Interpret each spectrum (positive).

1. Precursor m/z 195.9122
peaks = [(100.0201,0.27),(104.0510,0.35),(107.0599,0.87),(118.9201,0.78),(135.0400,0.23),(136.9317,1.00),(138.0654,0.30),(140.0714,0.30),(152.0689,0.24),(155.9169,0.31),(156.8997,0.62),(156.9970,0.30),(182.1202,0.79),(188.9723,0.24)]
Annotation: Unknown. Eluted at 110 s. Collision energy 15.

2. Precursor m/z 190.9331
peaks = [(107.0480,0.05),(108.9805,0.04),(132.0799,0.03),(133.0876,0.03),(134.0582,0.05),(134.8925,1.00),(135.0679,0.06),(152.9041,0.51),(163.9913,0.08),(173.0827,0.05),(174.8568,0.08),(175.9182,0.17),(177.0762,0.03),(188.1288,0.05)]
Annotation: Reads as inorganic or metal-containing ion. (p = 0.80). Eluted at 109 s. Collision energy 15.

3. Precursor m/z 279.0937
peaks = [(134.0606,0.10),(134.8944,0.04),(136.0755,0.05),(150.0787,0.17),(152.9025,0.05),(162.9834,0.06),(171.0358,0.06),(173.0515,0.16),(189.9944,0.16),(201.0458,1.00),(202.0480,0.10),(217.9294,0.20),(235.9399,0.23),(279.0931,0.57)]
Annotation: [M+H]+ of C18H15OP; a weak lead is Triphenylphosphine oxide, O=P(c1ccccc1)(c1ccccc1)c1ccccc1 or something close to it. (p = 0.50). Eluted at 109 s. Collision energy 15.
Chance of each structure for C18H15OP [M+H]+: Triphenylphosphine oxide, O=P(c1ccccc1)(c1ccccc1)c1ccccc1: 0.27 | something else: 0.73
Peak assignments: 201.0458 C12H10OP+ (C6H6 lost) | 279.0931 C18H16OP+ precursor

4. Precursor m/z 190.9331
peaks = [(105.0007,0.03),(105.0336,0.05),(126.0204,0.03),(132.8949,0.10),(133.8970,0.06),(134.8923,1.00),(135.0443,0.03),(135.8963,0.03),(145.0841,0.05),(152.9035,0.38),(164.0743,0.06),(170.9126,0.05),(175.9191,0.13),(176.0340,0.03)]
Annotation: Reads as inorganic or metal-containing ion. (p = 0.80). Eluted at 106 s. Collision energy 15.

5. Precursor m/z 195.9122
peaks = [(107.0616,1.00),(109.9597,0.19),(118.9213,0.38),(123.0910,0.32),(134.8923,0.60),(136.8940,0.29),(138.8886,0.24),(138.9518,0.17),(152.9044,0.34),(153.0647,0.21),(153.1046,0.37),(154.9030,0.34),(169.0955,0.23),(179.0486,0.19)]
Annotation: Unknown. Eluted at 100 s. Collision energy 15.

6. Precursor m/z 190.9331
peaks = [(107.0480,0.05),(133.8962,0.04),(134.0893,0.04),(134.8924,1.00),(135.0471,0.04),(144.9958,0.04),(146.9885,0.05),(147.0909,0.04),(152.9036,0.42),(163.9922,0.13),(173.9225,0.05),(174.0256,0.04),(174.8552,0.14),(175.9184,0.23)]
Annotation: Reads as inorganic or metal-containing ion. (p = 0.80). Eluted at 112 s. Collision energy 15.

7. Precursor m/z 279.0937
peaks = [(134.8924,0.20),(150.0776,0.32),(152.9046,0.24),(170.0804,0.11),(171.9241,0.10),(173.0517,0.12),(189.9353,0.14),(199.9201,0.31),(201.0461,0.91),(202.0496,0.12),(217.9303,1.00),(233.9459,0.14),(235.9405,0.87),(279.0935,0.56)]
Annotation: Tentative composition C18H16OP+. Much of the strong signal is not assigned to this ion. Eluted at 106 s. Collision energy 15.

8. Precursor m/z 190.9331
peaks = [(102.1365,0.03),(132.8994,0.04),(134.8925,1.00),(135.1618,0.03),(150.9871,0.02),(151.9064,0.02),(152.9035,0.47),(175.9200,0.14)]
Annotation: Reads as inorganic or metal-containing ion. (p = 0.80). Eluted at 102 s. Collision energy 15.

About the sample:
Mass spectrometer: Waters SYNAPT G2-S
